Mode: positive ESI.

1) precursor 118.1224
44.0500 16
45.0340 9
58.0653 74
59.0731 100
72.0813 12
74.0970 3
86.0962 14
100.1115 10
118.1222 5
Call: Likely N,N-Diethylethanolamine, CCN(CC)CCO (C6H15NO, [M+H]+). Likely class: Organonitrogen compounds. (p = 0.79). Observed at 59.2 min.
Annotated peaks: m/z 44.0500 C2H6N+ loss of C4H10O; m/z 45.0340 C2H5O+ loss of C4H11N; m/z 58.0653 C3H8N+ loss of C3H8O; m/z 72.0813 C4H10N+ loss of C2H6O; m/z 86.0962 C5H12N+ loss of CH4O; m/z 100.1115 C6H14N+ loss of H2O; m/z 118.1222 C6H16NO+ precursor
Chance of each structure for C6H15NO [M+H]+: N,N-Diethylethanolamine, CCN(CC)CCO: 0.79; other: 0.21

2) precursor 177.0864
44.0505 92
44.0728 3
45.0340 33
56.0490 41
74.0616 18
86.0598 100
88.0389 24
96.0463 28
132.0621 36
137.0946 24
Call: C6H13N2O4+; most likely C6H12N2O4 as [M+H]+. No structure assigned. (p = 0.90). Observed at 59.2 min.
Annotated peaks: m/z 44.0505 C2H6N+ loss of C4H7NO4; m/z 45.0340 C2H5O+ loss of C4H8N2O3; m/z 56.0490 C3H6N+ loss of C3H7NO4; m/z 86.0598 C4H8NO+ loss of C2H5NO3; m/z 88.0389 C3H6NO2+ loss of C3H7NO2
Chance of each structure for C6H12N2O4 [M+H]+: 2-[(2-amino-2-oxoethyl)-(2-hydroxyethyl)amino]acetic acid, NC(=O)CN(CCO)CC(=O)O: 0.13; Glycyl-dl-threonine, CC(O)C(NC(=O)CN)C(=O)O: 0.07; other: 0.80

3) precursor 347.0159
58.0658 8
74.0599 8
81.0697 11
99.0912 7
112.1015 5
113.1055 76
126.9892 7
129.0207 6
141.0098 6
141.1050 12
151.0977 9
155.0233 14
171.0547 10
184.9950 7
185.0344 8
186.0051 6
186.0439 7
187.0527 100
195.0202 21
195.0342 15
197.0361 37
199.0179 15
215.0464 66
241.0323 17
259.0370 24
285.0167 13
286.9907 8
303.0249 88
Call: [M+H]+ of C12H6ClF3N4O3; a weak lead is O=C(O)c1cnn(-c2nc3cc(OC(F)(F)F)c(Cl)cc3[nH]2)c1 or something close to it. A better scan would help confirm this. (p = 0.68). Observed at 59.2 min.
Annotated peaks: m/z 171.0547 C10H7N2O+ loss of C2ClF3N2O2; m/z 187.0527 C10H6FN3+•; m/z 195.0202 C8H4FN2O3+ loss of C4H3ClF2N2; m/z 197.0361 C8H6FN2O3+ loss of C4HClF2N2; m/z 215.0464 C11H7N2O3+ loss of CClF3N2; m/z 259.0370 C12H6FN3O3+•; m/z 303.0249 C11H7ClF3N4O+ loss of CO2
Chance of each structure for C12H6ClF3N4O3 [M+H]+: O=C(O)c1cnn(-c2nc3cc(OC(F)(F)F)c(Cl)cc3[nH]2)c1: 0.27; other: 0.73

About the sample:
Organism: Homo sapiens
Mass spectrometer: 6545 Q-TOF LC/MS
Dose: 10 uL injection
Dataset: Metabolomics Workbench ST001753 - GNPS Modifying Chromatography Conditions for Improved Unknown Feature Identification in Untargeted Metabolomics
Keywords: GNPS
MassIVE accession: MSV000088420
